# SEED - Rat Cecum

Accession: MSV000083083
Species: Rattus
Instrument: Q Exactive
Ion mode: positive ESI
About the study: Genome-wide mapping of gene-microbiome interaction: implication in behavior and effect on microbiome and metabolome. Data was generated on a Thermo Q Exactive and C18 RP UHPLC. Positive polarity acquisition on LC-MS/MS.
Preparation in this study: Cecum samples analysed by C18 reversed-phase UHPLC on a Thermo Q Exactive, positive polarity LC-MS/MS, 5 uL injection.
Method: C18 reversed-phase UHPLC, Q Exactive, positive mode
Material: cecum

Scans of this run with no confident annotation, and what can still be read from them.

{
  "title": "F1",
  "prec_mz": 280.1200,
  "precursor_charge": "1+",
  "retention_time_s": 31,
  "peak_list": [[77.0208, 4], [84.0808, 100, "C5H10N+ (C9H8O5 lost)"], [91.0544, 7, "C7H7+ (C7H11NO5 lost)"], [101.0603, 5, "C5H9O2+ (C9H9NO3 lost)"], [104.0528, 5], [104.1075, 6], [120.0811, 29, "C8H10N+ (C6H8O5 lost)"], [130.0656, 6, "C9H8N+ (C5H10O5 lost)"], [131.0582, 10], [132.0813, 24, "C9H10N+ (C5H8O5 lost)"], [143.1186, 11], [147.1869, 5], [176.0707, 38, "C10H10NO2+ (C4H8O3 lost)"], [221.0198, 21], [234.1120, 51, "C13H16NO3+ (CH2O2 lost)"], [235.1078, 10], [262.1085, 23], [280.1199, 27, "precursor"]]
}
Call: Tentative composition C14H18NO5+.

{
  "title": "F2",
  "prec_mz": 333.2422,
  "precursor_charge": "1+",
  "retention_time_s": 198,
  "peak_list": [[80.1113, 7], [81.0701, 9, "C6H9+"], [85.0649, 17, "C5H9O+"], [92.9779, 8], [95.0856, 9, "C7H11+"], [107.0858, 15, "C8H11+"], [109.1012, 18, "C8H13+"], [121.1015, 7, "C9H13+"], [209.1331, 11], [215.1423, 12, "C15H19O+ (C6H14O2 lost)"], [223.1476, 8], [279.2111, 36, "C21H27+ (3 H2O lost)"], [281.1179, 10], [297.2198, 100], [298.2233, 12], [315.2327, 80, "C21H31O2+ (H2O lost)"], [320.1913, 8], [333.2431, 71, "precursor"]]
}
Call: Ion C21H33O3+, likely [M+H]+ of C21H32O3; structure open. Class: Steroids and steroid derivatives.
Possible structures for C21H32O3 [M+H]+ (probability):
  0.15 CC(=O)C1CCC2C3CC(=O)C4CC(O)CCC4(C)C3CCC12C
  0.12 Alfaxalone, CC(=O)C1CCC2C3CCC4CC(O)CCC4(C)C3C(=O)CC12C
  0.06 7alpha-hydroxypregnenolone, CC(=O)C1CCC2C3C(O)C=C4CC(O)CCC4(C)C3CCC12C
  0.03 CC(=O)C1CCC2C3CC=C4CC(O)C(O)CC4(C)C3CCC12C
  0.64 other

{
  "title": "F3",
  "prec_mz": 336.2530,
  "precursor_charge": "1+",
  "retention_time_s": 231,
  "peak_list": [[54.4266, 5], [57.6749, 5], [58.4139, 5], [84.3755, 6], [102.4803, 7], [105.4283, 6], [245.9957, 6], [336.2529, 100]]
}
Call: Tentative composition C20H34NO3+. This scan alone may not settle the call.

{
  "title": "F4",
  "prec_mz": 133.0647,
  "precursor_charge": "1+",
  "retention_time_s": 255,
  "peak_list": [[91.0543, 14, "C7H7+ (C2H2O lost)"], [103.0542, 2], [105.0699, 59, "C8H9+ (CO lost)"], [133.0648, 100, "precursor"]]
}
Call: Ion C9H9O+, likely [M+H]+ of C9H8O; structure open.

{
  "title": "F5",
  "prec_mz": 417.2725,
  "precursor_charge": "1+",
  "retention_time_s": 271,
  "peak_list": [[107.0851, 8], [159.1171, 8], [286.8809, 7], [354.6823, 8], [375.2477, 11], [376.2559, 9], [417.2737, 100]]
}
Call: Composition C22H38N2NaO4+; not identified further. This ion alone may not settle the call.

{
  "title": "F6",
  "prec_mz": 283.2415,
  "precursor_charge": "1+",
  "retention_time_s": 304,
  "peak_list": [[145.1012, 12, "C11H13+ (C10H18 lost)"], [159.1162, 11, "C12H15+ (C9H16 lost)"], [173.1324, 10, "C13H17+ (C8H14 lost)"], [199.1480, 8, "C15H19+ (C6H12 lost)"], [229.9086, 6], [251.1146, 7], [283.2415, 100, "precursor"]]
}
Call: Tentative composition C21H31+.

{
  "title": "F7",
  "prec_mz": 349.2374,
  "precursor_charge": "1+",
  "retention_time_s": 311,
  "peak_list": [[50.9337, 6], [66.9860, 6], [70.8780, 7], [80.9544, 6], [90.0014, 8], [138.9160, 7], [178.8265, 7], [257.8817, 8], [258.2438, 7], [331.2265, 78, "C21H31O3+ (H2O lost)"], [349.2364, 100, "precursor"]]
}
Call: Ion C21H33O4+, likely [M+H]+ of C21H32O4; structure open.

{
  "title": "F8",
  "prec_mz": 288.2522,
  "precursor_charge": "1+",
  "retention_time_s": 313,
  "peak_list": [[66.9225, 4], [71.0975, 4], [90.9766, 47], [102.0548, 23, "C4H8NO2+ (C12H26O lost)"], [107.0854, 5, "C8H11+ (C8H23NO3 lost)"], [116.0705, 66, "C5H10NO2+ (C11H24O lost)"], [147.1165, 6, "C11H15+ (C5H19NO3 lost)"], [180.1135, 5], [220.9350, 7], [288.2531, 100, "precursor"]]
}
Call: Likely 2-(dodecylamino)-3-hydroxybutanoic acid, CCCCCCCCCCCCNC(C(=O)O)C(C)O or a close isomer (C16H33NO3, [M+H]+).
Possible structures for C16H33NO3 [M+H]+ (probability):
  0.34 2-(dodecylamino)-3-hydroxybutanoic acid, CCCCCCCCCCCCNC(C(=O)O)C(C)O
  0.06 3-[2-hydroxydodecyl(methyl)amino]propanoic acid, CCCCCCCCCCC(O)CN(C)CCC(=O)O
  0.60 other

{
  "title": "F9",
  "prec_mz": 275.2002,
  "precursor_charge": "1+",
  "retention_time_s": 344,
  "peak_list": [[81.0700, 14, "C6H9+ (C12H18O2 lost)"], [93.0700, 20, "C7H9+ (C11H18O2 lost)"], [95.0857, 24, "C7H11+ (C11H16O2 lost)"], [105.0699, 16, "C8H9+ (C10H18O2 lost)"], [107.0856, 22, "C8H11+ (C10H16O2 lost)"], [109.1014, 16, "C8H13+ (C10H14O2 lost)"], [119.0856, 20, "C9H11+ (C9H16O2 lost)"], [121.1011, 17, "C9H13+ (C9H14O2 lost)"], [133.1010, 26, "C10H13+ (C8H14O2 lost)"], [135.1164, 22, "C10H15+ (C8H12O2 lost)"], [145.1013, 13, "C11H13+ (C7H14O2 lost)"], [147.1170, 28, "C11H15+ (C7H12O2 lost)"], [161.1326, 21, "C12H17+ (C6H10O2 lost)"], [193.1220, 15, "C12H17O2+ (C6H10 lost)"], [215.1799, 20, "C16H23+ (C2H4O2 lost)"], [239.1789, 13, "C18H23+ (2 H2O lost)"], [257.1901, 23, "C18H25O+ (H2O lost)"], [275.2001, 100, "precursor"]]
}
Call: Composition C18H27O2+; not identified further. This scan alone may not settle the call.

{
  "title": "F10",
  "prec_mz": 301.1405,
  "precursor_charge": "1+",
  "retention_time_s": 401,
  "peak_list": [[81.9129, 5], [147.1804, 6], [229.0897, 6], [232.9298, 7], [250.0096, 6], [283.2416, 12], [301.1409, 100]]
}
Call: Composition C16H22NaO4+; not identified further. This ion alone may not settle the call.

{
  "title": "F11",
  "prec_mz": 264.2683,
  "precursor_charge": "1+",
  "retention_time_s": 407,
  "peak_list": [[82.0652, 14, "C5H8N+ (C13H26 lost)"], [86.0054, 3], [87.9769, 3], [95.0856, 3, "C7H11+ (C11H23N lost)"], [95.8740, 3], [141.0210, 3], [264.2682, 100, "precursor"]]
}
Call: Tentative composition C18H34N+.

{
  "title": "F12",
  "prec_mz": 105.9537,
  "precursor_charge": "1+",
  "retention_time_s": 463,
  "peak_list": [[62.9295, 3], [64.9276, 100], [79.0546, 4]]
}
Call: Reads as inorganic or metal-containing ion.

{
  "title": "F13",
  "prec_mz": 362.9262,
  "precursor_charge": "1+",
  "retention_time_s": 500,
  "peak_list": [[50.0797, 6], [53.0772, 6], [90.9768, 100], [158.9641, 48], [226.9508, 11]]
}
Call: Reads as inorganic or metal-containing ion.

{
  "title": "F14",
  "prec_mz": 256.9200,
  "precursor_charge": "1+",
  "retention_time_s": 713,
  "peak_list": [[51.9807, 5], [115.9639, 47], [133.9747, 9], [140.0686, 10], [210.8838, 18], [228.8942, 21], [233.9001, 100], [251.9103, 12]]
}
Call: Reads as inorganic or metal-containing ion.

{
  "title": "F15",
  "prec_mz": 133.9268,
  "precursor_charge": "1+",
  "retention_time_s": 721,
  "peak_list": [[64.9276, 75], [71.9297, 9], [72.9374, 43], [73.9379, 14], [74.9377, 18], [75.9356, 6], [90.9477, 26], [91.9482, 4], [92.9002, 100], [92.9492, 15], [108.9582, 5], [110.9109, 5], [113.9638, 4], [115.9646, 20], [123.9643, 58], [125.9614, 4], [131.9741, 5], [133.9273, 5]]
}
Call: Reads as inorganic or metal-containing ion.
